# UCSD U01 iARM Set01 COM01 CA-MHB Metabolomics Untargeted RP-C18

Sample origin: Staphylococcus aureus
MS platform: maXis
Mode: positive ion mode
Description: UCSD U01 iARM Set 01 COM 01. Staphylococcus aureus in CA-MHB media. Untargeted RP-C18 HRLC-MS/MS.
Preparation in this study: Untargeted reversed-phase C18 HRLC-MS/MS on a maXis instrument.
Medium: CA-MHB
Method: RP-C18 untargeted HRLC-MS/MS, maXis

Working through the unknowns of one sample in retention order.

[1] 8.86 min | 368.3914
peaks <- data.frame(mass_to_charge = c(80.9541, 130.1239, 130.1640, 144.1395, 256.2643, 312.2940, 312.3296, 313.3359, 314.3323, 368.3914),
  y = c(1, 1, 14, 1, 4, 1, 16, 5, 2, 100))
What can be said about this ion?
Best ion formula, uncertain: C24H50NO+. A better scan would help confirm this.

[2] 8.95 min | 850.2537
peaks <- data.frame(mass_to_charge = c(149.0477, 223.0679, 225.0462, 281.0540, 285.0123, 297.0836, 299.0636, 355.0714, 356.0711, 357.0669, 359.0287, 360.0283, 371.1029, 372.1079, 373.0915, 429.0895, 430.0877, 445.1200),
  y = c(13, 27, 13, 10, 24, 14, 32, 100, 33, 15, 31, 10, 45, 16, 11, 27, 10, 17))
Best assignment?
Likely siloxane background ion. Estimated probability 0.95.

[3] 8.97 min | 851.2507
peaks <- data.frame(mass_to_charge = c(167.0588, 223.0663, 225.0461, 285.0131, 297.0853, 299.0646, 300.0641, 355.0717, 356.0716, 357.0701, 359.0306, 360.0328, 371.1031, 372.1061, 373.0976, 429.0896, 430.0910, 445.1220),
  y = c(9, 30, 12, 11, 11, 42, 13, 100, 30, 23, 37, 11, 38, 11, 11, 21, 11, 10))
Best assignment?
Likely siloxane background ion. Estimated probability 0.95.

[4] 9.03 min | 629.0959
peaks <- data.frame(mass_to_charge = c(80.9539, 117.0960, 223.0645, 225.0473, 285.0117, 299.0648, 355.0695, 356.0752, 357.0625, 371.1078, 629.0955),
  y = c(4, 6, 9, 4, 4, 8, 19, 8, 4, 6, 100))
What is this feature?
Likely siloxane background ion. A better scan would help confirm this. Estimated probability 0.93.

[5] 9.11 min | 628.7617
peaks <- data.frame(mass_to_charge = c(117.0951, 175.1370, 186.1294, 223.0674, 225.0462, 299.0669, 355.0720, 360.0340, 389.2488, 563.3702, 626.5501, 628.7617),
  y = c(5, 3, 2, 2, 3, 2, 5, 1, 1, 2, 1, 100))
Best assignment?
Likely siloxane background ion. A better scan would help confirm this. Estimated probability 0.93.

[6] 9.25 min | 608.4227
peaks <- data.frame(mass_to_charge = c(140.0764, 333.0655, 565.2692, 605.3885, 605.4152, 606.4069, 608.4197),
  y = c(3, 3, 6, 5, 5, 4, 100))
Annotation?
Best ion formula, uncertain: C36H60NNaO3P+. This ion alone may not settle the call.

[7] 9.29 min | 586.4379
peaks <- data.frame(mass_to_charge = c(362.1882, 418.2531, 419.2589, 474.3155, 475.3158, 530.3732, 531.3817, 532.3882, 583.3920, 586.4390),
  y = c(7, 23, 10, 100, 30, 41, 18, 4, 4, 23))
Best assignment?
Likely formula C36H60NO3P ([M+H]+, ion C36H61NO3P+). Estimated probability 0.81.
Fragment ions: 362.1882 = C20H29NO3P+; 418.2531 = C24H37NO3P+ loss of C12H24; 474.3155 = C28H45NO3P+ loss of C8H16; 530.3732 = C32H53NO3P+ loss of C4H8; 532.3882 = C32H55NO3P+ loss of C4H6; 586.4390 = C36H61NO3P+ precursor
Structure candidates for C36H60NO3P [M+H]+, most likely first: CCCCN(CCCC)P(=O)(Oc1ccc(C(C)(C)C)cc1C(C)(C)C)Oc1ccc(C(C)(C)C)cc1C(C)(C)C (in silico), p=11%; CC(C)(C)c1cc(C(C)(C)C)c(OP(N)(=O)Oc2c(C(C)(C)C)cc(C(C)(C)C)cc2C(C)(C)C)c(C(C)(C)C)c1 (in silico), p=3%; something else, p=86%

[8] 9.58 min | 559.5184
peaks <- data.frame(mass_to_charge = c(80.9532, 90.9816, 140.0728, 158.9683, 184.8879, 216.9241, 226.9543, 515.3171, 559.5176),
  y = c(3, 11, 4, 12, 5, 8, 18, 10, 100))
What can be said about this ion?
Likely inorganic or metal-containing ion. Estimated probability 0.80.

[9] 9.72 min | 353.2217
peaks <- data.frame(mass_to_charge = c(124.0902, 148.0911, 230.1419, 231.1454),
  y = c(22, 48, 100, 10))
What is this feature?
Reads as magnesium adduct ion (MgC13H35N3O4S+). A better scan would help confirm this. Estimated probability 0.64.

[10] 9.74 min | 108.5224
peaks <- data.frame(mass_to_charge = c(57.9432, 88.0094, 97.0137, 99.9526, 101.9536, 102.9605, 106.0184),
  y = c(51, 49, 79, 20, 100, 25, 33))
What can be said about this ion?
Likely inorganic or metal-containing ion. A better scan would help confirm this. Estimated probability 0.78.

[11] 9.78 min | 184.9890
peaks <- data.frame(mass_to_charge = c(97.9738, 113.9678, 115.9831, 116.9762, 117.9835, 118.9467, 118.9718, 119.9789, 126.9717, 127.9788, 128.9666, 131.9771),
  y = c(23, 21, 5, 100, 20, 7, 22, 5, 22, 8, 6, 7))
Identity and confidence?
Likely inorganic or metal-containing ion. Estimated probability 0.80.

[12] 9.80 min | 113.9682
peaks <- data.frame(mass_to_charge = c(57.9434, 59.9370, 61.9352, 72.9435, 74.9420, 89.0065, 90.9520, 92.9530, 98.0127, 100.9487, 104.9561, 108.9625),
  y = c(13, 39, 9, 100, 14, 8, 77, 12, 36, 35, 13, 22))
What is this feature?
Likely inorganic or metal-containing ion. Estimated probability 0.80.

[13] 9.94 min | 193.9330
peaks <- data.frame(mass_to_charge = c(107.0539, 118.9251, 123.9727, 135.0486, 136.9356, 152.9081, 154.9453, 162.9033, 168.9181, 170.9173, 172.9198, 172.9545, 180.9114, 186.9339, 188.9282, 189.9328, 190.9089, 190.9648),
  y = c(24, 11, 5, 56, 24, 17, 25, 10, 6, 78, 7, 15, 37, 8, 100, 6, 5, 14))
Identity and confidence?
Likely inorganic or metal-containing ion. Estimated probability 0.80.
